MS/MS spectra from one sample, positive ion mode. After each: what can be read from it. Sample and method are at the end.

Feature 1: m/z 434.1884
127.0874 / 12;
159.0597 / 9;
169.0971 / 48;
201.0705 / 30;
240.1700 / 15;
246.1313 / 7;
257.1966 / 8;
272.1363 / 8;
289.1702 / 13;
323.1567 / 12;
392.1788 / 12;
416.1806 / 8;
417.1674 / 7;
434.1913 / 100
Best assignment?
C17H32N5O4S2+; most likely C17H31N5O4S2 as [M+H]+. No structure assigned. This scan alone may not settle the call. Confidence 0.75. Eluted at 0.4 min.
Annotated peaks: 434.1913 = C17H32N5O4S2+ (precursor); 416.1806 = C17H30N5O3S2+ loss of H2O; 392.1788 = C15H30N5O3S2+ loss of C2H2O; 323.1567 = C12H27N4O2S2+; 289.1702 = C12H25N4O2S+; 272.1363 = C10H18N5O4+; 257.1966 = C12H25N4O2+; 246.1313 = C15H20NS+; 169.0971 = C8H13N2O2+; 159.0597 = C6H11N2OS+; 127.0874 = C6H11N2O+

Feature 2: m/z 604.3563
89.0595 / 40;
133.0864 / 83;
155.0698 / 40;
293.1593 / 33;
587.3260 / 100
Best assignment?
C26H54NO14+; most likely C26H50O14 as [M+NH4]+. No structure assigned. This scan alone may not settle the call. Confidence 0.89. Eluted at 3.8 min.
Annotated peaks: 587.3260 = C26H51O14+ loss of NH3; 293.1593 = C13H25O7+; 155.0698 = C8H11O3+; 133.0864 = C6H13O3+; 89.0595 = C4H9O2+

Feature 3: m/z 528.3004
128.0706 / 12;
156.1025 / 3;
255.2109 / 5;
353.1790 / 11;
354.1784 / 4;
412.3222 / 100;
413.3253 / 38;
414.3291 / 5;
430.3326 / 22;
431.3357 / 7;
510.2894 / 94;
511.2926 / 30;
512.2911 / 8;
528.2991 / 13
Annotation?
C27H46NO7S+; most likely C27H45NO7S as [M+H]+. No structure assigned. Likely class: Steroids and steroid derivatives. Confidence 0.96. Eluted at 4.1 min.
Annotated peaks: 528.2991 = C27H46NO7S+ (precursor); 510.2894 = C27H44NO6S+ loss of H2O; 430.3326 = C27H44NO3+ loss of H2O4S; 353.1790 = C19H29O4S+; 255.2109 = C19H27+; 128.0706 = C6H10NO2+

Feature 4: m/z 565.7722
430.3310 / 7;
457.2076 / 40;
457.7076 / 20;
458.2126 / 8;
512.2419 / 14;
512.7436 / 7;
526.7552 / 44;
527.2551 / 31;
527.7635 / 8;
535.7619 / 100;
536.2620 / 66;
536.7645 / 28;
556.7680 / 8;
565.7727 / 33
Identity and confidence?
Mass differences fit CH2O to 535.7619. Eluted at 4.2 min.

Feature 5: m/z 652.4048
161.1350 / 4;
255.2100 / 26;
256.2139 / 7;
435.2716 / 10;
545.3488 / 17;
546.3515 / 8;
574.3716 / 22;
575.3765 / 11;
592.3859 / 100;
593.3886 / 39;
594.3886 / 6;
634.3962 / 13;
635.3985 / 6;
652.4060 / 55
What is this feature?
C35H58NO10+; most likely C35H57NO10 as [M+H]+. No structure assigned. Confidence 0.86. Eluted at 4.2 min.
Chance of each structure for C35H57NO10 [M+H]+: CC(=O)OC1CC(CO)CNC12OC1CC3C4CCC5CC(OC6OC(CO)C(O)C(O)C6O)CCC5(C)C4CCC3(C)C1C2C (in silico) 21%; none of these 79%
Annotated peaks: 652.4060 = C35H58NO10+ (precursor); 634.3962 = C35H56NO9+ loss of H2O; 592.3859 = C33H54NO8+ loss of C2H4O2; 574.3716 = C30H54O10+•; 545.3488 = C32H49O7+

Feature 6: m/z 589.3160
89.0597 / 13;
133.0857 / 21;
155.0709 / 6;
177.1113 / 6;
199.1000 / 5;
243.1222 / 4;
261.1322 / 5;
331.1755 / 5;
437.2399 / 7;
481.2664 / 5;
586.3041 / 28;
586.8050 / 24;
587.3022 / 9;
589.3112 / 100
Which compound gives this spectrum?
Small ions: 155.0709 C8H11O3+, 89.0597 C4H9O2+. Eluted at 4.3 min.

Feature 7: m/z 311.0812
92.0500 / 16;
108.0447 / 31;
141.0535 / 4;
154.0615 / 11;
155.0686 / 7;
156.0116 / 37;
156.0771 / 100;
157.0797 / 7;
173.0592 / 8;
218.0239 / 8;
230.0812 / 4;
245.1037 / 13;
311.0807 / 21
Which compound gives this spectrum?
[M+H]+ of C12H14N4O4S, probably Sulfadimethoxine, COc1cc(NS(=O)(=O)c2ccc(N)cc2)nc(OC)n1. Confidence 0.79. Eluted at 4.4 min.
Chance of each structure for C12H14N4O4S [M+H]+: Sulfadimethoxine, COc1cc(NS(=O)(=O)c2ccc(N)cc2)nc(OC)n1 79%; sulphamoprine, COc1cc(OC)nc(NS(=O)(=O)c2ccc(N)cc2)n1 9%; Sulfadoxine, COc1ncnc(NS(=O)(=O)c2ccc(N)cc2)c1OC 5%; none of these 7%
Annotated peaks: 311.0807 = C12H15N4O4S+ (precursor); 245.1037 = C12H13N4O2+ loss of H2O2S; 218.0239 = C6H8N3O4S+ (piece *S(=O)(=O)Nc1cc(OC)nc(OC)n1); 156.0771 = C6H10N3O2+ (piece *Nc1cc(OC)nc(OC)n1); 156.0116 = C6H6NO2S+ (piece *S(=O)(=O)c1ccc(N)cc1); 154.0615 = C6H8N3O2+ (piece *Nc1cc(OC)nc(OC)n1); 108.0447 = C6H6NO+; 92.0500 = C6H6N+ (piece *c1ccc(N)cc1)

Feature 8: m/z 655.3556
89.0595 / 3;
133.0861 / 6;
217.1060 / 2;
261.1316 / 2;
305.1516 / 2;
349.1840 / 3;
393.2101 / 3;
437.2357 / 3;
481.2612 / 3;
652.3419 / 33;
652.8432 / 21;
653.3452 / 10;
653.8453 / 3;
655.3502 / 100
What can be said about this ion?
Small ions: 133.0861 C6H13O3+, 89.0595 C4H9O2+. Eluted at 4.4 min.

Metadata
Source given for the study: food metagenome
Mass spectrometer: maXis
Preparation in this study: Ethanol extraction (FoodOmics protocol); C18 reversed-phase UHPLC; Bruker maXis Impact QTOF, positive polarity, LC-MS and LC-MS/MS.
Study design: Demo dataset of untargeted metabolomics of food and stool samples extracted in ethanol following FoodOmics protocols.
Extract: ethanol
Method: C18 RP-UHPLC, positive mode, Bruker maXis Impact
Dataset: Metabolomics2018 demo data
Repository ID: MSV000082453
